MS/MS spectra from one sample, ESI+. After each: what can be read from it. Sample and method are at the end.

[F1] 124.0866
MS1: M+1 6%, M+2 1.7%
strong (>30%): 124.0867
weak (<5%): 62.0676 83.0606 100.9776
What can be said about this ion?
Best ion formula, uncertain: C6H10N3+. (p = 0.90). RT = 1510 s Energy setting: 35.
Peak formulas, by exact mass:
- 83.0606 C4H7N2+
- 124.0867 C6H10N3+ precursor

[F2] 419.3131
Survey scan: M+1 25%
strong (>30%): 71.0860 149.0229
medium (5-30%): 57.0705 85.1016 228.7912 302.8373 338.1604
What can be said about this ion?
Formula candidates: C26H43O4+, score 0.89. Assuming C26H43O4+: fragment formulas: 149.0229 C8H5O3+, 85.1016 C6H13+, 71.0860 C5H11+, 57.0705 C4H9+. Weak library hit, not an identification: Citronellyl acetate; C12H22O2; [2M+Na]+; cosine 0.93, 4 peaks. RT = 1510 s Energy setting: 35.

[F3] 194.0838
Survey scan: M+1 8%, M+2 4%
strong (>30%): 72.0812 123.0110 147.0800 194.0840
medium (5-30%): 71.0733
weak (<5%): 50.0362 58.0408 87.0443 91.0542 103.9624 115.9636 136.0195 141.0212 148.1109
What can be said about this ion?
Likely formula C7H17NO4S ([M+H-H2O]+, ion C7H16NO3S+). This scan alone may not settle the call. (p = 0.71). RT = 1513 s Energy setting: 35.
Chance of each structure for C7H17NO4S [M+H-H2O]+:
- 3-[2-hydroxypropyl(methyl)amino]propane-1-sulfonic acid, CC(O)CN(C)CCCS(=O)(=O)O (0.32)
- none of these (0.68)
Peak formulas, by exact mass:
- 72.0812 C4H10N+
- 87.0443 C4H7O2+
- 91.0542 C7H7+
- 123.0110 C3H7O3S+
- 194.0840 C7H16NO3S+ precursor

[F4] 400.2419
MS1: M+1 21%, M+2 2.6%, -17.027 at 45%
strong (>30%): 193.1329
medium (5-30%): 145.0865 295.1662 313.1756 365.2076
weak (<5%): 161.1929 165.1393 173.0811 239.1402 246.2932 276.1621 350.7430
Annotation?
Formula candidates: C19H34N3O6+, score 0.73. Top candidate: [M+H]+ of C19H33N3O6. Assuming C19H34N3O6+: fragment formulas: 365.2076 C19H29N2O5+, 313.1756 C15H25N2O5+, 295.1662 C15H23N2O4+, 193.1329 C11H17N2O+, 173.0811 C8H13O4+, 145.0865 C7H13O3+. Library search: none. RT = 1514 s Energy setting: 35.

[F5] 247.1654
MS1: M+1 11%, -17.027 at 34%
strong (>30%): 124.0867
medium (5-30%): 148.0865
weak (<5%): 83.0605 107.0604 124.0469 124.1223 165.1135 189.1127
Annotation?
Best ion formula, uncertain: C12H19N6+. (p = 0.74). RT = 1517 s Energy setting: 35.
Peak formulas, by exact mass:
- 124.0867 C6H10N3+
- 148.0865 C8H10N3+
- 165.1135 C8H13N4+

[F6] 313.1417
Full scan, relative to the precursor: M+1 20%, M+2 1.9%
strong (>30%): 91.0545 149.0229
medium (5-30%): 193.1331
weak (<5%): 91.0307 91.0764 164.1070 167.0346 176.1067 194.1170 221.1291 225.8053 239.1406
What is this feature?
[M+H]+ of C19H20O4; probably Benzyl butyl phthalate, CCCCOC(=O)c1ccccc1C(=O)OCc1ccccc1 or a near isomer. (p = 0.86). RT = 1520 s Energy setting: 35.
Chance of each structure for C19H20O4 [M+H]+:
- Benzyl butyl phthalate, CCCCOC(=O)c1ccccc1C(=O)OCc1ccccc1 (0.86)
- none of these (0.14)
Peak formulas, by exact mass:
- 91.0545 C7H7+
- 149.0229 C8H5O3+

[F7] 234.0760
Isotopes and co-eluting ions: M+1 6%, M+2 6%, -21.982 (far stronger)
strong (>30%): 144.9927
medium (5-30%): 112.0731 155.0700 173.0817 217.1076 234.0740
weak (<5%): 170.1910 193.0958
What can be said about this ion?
Tentatively C[N+](C)(CCO)CCCS(=O)(=O)[O-] (C7H17NO4S, [M+Na]+). Likely class: Organic sulfonic acids and derivatives. (p = 0.59). RT = 1521 s Energy setting: 35.
Chance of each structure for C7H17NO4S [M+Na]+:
- C[N+](C)(CCO)CCCS(=O)(=O)[O-] (0.59)
- none of these (0.41)
Peak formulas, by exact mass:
- 112.0731 C4H11NNaO+
- 144.9927 C3H6NaO3S+

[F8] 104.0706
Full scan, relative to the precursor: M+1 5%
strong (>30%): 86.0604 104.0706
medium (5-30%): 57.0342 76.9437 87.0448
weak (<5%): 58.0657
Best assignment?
Tentatively 3-aminoisobutanoic acid, CC(CN)C(=O)O (C4H9NO2, [M+H]+). (p = 0.62). RT = 1524 s Energy setting: 35.
Chance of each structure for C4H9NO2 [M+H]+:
- 3-aminoisobutanoic acid, CC(CN)C(=O)O (0.62)
- none of these (0.38)
Peak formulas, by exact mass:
- 57.0342 C3H5O+
- 58.0657 C3H8N+
- 86.0604 C4H8NO+
- 87.0448 C4H7O2+
- 104.0706 C4H10NO2+ precursor

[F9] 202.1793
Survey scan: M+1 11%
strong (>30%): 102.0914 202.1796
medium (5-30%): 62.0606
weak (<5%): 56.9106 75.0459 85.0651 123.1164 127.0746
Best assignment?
[M+H]+ of C11H23NO2, probably 4-Hydroxy-1-(2-hydroxyethyl)-2,2,6,6-tetramethylpiperidine, CC1(C)CC(O)CC(C)(C)N1CCO. (p = 0.77). RT = 1524 s Energy setting: 35.
Chance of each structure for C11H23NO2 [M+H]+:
- 4-Hydroxy-1-(2-hydroxyethyl)-2,2,6,6-tetramethylpiperidine, CC1(C)CC(O)CC(C)(C)N1CCO (0.77)
- 1-(2-hydroxyethyl)-2,2,5,6-tetramethylpiperidin-4-ol, CC1C(O)CC(C)(C)N(CCO)C1C (0.04)
- 1-(2-hydroxyethyl)-2,2,5,5-tetramethylpiperidin-4-ol, CC1(C)CN(CCO)C(C)(C)CC1O (0.04)
- none of these (0.15)
Peak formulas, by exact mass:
- 62.0606 C2H8NO+
- 85.0651 C5H9O+
- 102.0914 C5H12NO+
- 123.1164 C9H15+
- 202.1796 C11H24NO2+ precursor

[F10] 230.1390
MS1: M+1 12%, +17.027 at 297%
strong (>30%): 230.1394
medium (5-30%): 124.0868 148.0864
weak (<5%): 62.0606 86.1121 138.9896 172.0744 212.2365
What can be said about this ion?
Composition C12H16N5+; not identified further. This scan alone may not settle the call. (p = 0.95). RT = 1525 s Energy setting: 35.
Peak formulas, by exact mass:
- 124.0868 C6H10N3+
- 148.0864 C8H10N3+
- 172.0744 C9H8N4+•
- 230.1394 C12H16N5+ precursor

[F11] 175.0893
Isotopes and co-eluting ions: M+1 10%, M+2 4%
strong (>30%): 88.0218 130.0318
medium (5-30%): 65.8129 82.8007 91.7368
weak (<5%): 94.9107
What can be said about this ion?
Best ion formula, uncertain: C7H15N2OS+. (p = 0.64). RT = 1528 s Energy setting: 35.
Chance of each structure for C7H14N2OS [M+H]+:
- N,N-dimethylmorpholine-4-carbothioamide, CN(C)C(=S)N1CCOCC1 (0.33)
- none of these (0.67)
Peak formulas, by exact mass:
- 88.0218 C3H6NS+
- 130.0318 C5H8NOS+

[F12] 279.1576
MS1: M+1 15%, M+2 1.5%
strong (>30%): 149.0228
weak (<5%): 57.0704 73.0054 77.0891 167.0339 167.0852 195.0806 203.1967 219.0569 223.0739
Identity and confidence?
Tentatively MEHP, CCCCC(CC)COC(=O)c1ccccc1C(=O)O (C16H22O4, [M+H]+). (p = 0.65). RT = 1528 s Energy setting: 35.
Chance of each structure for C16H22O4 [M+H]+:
- MEHP, CCCCC(CC)COC(=O)c1ccccc1C(=O)O (0.65)
- Octyl hydrogen phthalate, CCCCCCCCOC(=O)c1ccccc1C(=O)O (0.04)
- none of these (0.31)
Peak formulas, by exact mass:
- 149.0228 C8H5O3+

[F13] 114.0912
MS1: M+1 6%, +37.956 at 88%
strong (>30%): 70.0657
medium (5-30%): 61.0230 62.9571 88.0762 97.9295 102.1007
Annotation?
Likely formula C6H11NO ([M+H]+, ion C6H12NO+). (p = 0.70). RT = 1531 s Energy setting: 35.
Chance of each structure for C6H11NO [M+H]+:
- 2,4,5-trimethyl-2,5-dihydro-1,3-oxazole, CC1=NC(C)OC1C (0.15)
- none of these (0.85)
Peak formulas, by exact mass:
- 70.0657 C4H8N+
- 88.0762 C4H10NO+

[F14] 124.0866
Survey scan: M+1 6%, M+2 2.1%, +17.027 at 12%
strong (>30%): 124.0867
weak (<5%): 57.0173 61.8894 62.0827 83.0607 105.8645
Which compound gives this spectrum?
Best ion formula, uncertain: C6H10N3+. RT = 1535 s Energy setting: 35.

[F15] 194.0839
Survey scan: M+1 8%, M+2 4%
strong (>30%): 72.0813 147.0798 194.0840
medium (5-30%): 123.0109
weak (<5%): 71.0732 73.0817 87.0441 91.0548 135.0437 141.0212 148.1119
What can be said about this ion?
Likely formula C7H17NO4S ([M+H-H2O]+, ion C7H16NO3S+). This scan alone may not settle the call. (p = 0.71). RT = 1539 s Energy setting: 35.
Chance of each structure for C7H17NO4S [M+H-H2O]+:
- 3-[2-hydroxypropyl(methyl)amino]propane-1-sulfonic acid, CC(O)CN(C)CCCS(=O)(=O)O (0.32)
- none of these (0.68)
Peak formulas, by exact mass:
- 72.0813 C4H10N+
- 87.0441 C4H7O2+
- 91.0548 C7H7+
- 123.0109 C3H7O3S+
- 194.0840 C7H16NO3S+ precursor

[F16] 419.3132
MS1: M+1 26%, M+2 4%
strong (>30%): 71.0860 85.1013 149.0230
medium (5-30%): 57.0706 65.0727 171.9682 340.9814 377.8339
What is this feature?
Likely formula C26H42O4 ([M+H]+, ion C26H43O4+). (p = 0.97). RT = 1539 s Energy setting: 35.
Chance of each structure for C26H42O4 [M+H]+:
- Diisononyl phthalate, CC(C)CCCCCCOC(=O)c1ccccc1C(=O)OCCCCCCC(C)C (0.30)
- Bis(3,5,5-trimethylhexyl) phthalate, CC(CCOC(=O)c1ccccc1C(=O)OCCC(C)CC(C)(C)C)CC(C)(C)C (0.05)
- bis(2,4-dimethylheptyl) benzene-1,2-dicarboxylate, CCCC(C)CC(C)COC(=O)c1ccccc1C(=O)OCC(C)CC(C)CCC (0.03)
- none of these (0.62)
Peak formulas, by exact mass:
- 57.0706 C4H9+
- 71.0860 C5H11+
- 85.1013 C6H13+
- 149.0230 C8H5O3+

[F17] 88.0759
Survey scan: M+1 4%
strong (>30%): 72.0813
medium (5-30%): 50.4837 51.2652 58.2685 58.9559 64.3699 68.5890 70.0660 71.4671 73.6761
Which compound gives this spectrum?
Composition C4H10NO+; not identified further. This scan alone may not settle the call. RT = 1542 s Energy setting: 35.

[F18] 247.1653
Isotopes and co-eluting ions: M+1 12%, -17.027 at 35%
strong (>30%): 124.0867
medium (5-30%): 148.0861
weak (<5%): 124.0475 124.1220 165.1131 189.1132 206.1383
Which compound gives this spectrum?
Best ion formula, uncertain: C12H19N6+. (p = 0.74). RT = 1542 s Energy setting: 35.
Peak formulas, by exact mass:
- 124.0867 C6H10N3+
- 148.0861 C8H10N3+
- 165.1131 C8H13N4+

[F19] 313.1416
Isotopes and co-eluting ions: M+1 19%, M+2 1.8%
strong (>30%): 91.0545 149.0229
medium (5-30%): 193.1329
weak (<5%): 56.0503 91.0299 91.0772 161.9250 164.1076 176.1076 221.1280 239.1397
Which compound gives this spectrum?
[M+H]+ of C19H20O4; probably Benzyl butyl phthalate, CCCCOC(=O)c1ccccc1C(=O)OCc1ccccc1 or a near isomer. (p = 0.86). RT = 1542 s Energy setting: 35.
Chance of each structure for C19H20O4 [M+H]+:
- Benzyl butyl phthalate, CCCCOC(=O)c1ccccc1C(=O)OCc1ccccc1 (0.86)
- none of these (0.14)
Peak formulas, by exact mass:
- 91.0545 C7H7+
- 149.0229 C8H5O3+

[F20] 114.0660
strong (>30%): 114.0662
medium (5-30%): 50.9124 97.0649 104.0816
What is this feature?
Best ion formula, uncertain: C4H8N3O+. This scan alone may not settle the call. The spectrum may be mixed. RT = 1546 s Energy setting: 35.

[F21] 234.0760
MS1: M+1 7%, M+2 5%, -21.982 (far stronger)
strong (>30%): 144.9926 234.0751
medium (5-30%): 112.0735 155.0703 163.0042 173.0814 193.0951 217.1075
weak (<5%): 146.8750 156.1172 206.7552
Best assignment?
Tentatively C[N+](C)(CCO)CCCS(=O)(=O)[O-] (C7H17NO4S, [M+Na]+). (p = 0.58). RT = 1546 s Energy setting: 35.
Chance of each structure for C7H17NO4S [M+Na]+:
- C[N+](C)(CCO)CCCS(=O)(=O)[O-] (0.58)
- none of these (0.42)
Peak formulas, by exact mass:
- 112.0735 C4H11NNaO+
- 144.9926 C3H6NaO3S+
- 163.0042 C3H8NaO4S+
- 234.0751 C7H17NNaO4S+ precursor

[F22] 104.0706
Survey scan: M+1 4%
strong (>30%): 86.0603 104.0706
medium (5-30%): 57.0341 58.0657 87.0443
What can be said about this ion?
Tentatively 3-aminoisobutanoic acid, CC(CN)C(=O)O (C4H9NO2, [M+H]+). (p = 0.62). RT = 1549 s Energy setting: 35.
Chance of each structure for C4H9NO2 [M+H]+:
- 3-aminoisobutanoic acid, CC(CN)C(=O)O (0.62)
- none of these (0.38)
Peak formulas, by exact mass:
- 57.0341 C3H5O+
- 58.0657 C3H8N+
- 86.0603 C4H8NO+
- 87.0443 C4H7O2+
- 104.0706 C4H10NO2+ precursor

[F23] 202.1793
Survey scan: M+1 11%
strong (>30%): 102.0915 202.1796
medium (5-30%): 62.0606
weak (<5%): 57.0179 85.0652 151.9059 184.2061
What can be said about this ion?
[M+H]+ of C11H23NO2, probably 4-Hydroxy-1-(2-hydroxyethyl)-2,2,6,6-tetramethylpiperidine, CC1(C)CC(O)CC(C)(C)N1CCO. (p = 0.77). RT = 1549 s Energy setting: 35.
Chance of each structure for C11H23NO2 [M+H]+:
- 4-Hydroxy-1-(2-hydroxyethyl)-2,2,6,6-tetramethylpiperidine, CC1(C)CC(O)CC(C)(C)N1CCO (0.77)
- 1-(2-hydroxyethyl)-2,2,5,6-tetramethylpiperidin-4-ol, CC1C(O)CC(C)(C)N(CCO)C1C (0.04)
- 1-(2-hydroxyethyl)-2,2,5,5-tetramethylpiperidin-4-ol, CC1(C)CN(CCO)C(C)(C)CC1O (0.04)
- none of these (0.15)
Peak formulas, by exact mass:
- 62.0606 C2H8NO+
- 85.0652 C5H9O+
- 102.0915 C5H12NO+
- 202.1796 C11H24NO2+ precursor

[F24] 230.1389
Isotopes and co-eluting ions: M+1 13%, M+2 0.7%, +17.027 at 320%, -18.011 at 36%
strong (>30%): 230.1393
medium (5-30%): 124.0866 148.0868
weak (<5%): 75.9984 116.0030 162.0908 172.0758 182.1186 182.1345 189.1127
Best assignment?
Composition C12H16N5+; not identified further. This scan alone may not settle the call. (p = 0.98). RT = 1549 s Energy setting: 35.
Peak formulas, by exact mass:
- 124.0866 C6H10N3+
- 148.0868 C8H10N3+
- 162.0908 C8H10N4+•
- 189.1127 C10H13N4+
- 230.1393 C12H16N5+ precursor

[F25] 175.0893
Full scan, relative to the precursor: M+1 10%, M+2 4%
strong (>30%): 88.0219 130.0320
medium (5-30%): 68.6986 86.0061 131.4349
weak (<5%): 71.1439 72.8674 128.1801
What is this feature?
Tentatively N,N-dimethylmorpholine-4-carbothioamide, CN(C)C(=S)N1CCOCC1 (C7H14N2OS, [M+H]+). (p = 0.59). RT = 1553 s Energy setting: 35.
Chance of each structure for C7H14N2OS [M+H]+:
- N,N-dimethylmorpholine-4-carbothioamide, CN(C)C(=S)N1CCOCC1 (0.59)
- none of these (0.41)
Peak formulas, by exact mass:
- 86.0061 C3H4NS+
- 88.0219 C3H6NS+
- 130.0320 C5H8NOS+

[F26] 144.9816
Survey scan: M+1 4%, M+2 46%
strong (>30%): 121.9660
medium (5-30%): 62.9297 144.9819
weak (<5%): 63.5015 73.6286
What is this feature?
Likely inorganic or metal-containing ion. This scan alone may not settle the call. (p = 0.77). RT = 1556 s Energy setting: 35.

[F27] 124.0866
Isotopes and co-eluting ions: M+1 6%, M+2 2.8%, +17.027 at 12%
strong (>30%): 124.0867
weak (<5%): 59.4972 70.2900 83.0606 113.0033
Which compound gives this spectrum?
Composition C6H10N3+; not identified further. This scan alone may not settle the call. RT = 1560 s Energy setting: 35.

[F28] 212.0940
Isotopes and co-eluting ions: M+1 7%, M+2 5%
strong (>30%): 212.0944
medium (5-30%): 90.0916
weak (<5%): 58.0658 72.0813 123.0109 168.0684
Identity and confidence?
Composition C7H18NO4S+; not identified further. Likely class: Organic sulfonic acids and derivatives. (p = 1.00). RT = 1563 s Energy setting: 35.
Chance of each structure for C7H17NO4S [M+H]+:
- C[N+](C)(CCO)CCCS(=O)(=O)[O-] (0.30)
- none of these (0.70)
Peak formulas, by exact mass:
- 58.0658 C3H8N+
- 72.0813 C4H10N+
- 90.0916 C4H12NO+
- 123.0109 C3H7O3S+
- 168.0684 C5H14NO3S+
- 212.0944 C7H18NO4S+ precursor

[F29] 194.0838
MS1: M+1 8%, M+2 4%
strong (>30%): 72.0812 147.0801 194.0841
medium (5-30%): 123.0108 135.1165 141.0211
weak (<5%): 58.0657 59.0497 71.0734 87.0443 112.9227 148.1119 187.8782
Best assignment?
Likely formula C7H17NO4S ([M+H-H2O]+, ion C7H16NO3S+). This scan alone may not settle the call. (p = 0.71). RT = 1563 s Energy setting: 35.
Chance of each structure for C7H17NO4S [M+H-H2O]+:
- 3-[2-hydroxypropyl(methyl)amino]propane-1-sulfonic acid, CC(O)CN(C)CCCS(=O)(=O)O (0.32)
- none of these (0.68)
Peak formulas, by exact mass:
- 72.0812 C4H10N+
- 87.0443 C4H7O2+
- 123.0108 C3H7O3S+
- 194.0841 C7H16NO3S+ precursor

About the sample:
Organism: Mus musculus
Acquired on: Thermo Q Exactive Orbitrap
Sample: health: normal pregnancy (euglycemic); material: fetal brain; genotype: wild type dam; time: embryonic day 15; treatment: 13C-glucose infusion of dam for 3 hours; chromatography: HILIC; SeQuant ZIC-HILIC (150 x 2.1mm,5um)
Project: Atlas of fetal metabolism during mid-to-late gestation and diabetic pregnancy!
